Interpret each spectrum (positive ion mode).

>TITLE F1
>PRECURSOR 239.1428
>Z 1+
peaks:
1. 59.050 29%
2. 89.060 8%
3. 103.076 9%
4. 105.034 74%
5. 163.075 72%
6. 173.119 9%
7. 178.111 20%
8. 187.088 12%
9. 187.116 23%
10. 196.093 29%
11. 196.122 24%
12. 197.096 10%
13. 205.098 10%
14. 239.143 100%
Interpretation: By mass alone: 103.076 C5H11O2+, 89.060 C4H9O2+. No confident formula. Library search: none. Retention 2952 s.

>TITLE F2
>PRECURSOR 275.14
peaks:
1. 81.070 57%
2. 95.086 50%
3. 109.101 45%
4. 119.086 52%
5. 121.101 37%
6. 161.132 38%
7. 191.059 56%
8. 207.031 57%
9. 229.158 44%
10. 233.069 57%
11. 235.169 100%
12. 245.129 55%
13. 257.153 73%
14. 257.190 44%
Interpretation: By mass alone: 161.132 C12H17+, 119.086 C9H11+, 109.101 C8H13+, 95.086 C7H11+. No confident formula. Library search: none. Retention 2956 s.

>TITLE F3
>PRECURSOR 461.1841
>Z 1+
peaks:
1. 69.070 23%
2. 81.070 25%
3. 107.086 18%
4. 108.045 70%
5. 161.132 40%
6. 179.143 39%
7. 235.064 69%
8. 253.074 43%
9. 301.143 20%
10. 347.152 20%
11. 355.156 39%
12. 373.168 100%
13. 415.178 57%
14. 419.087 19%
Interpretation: By mass alone: 161.132 C12H17+, 108.045 C6H6NO+, 107.086 C8H11+. No confident formula. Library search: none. Retention 2960 s.

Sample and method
Source: Aspergillus wentii
Acquired on: Q Exactive
Study design: Fungal artificial chromosome mass spectrometry (FAC-MS) study in which Aspergillus species extracts are used to detect metabolites from heterologously expressed biosynthetic gene clusters. Runs cover A. aculeatus, A. terreus and A. wentii, four each.
Dataset: FAC-MS A terreus
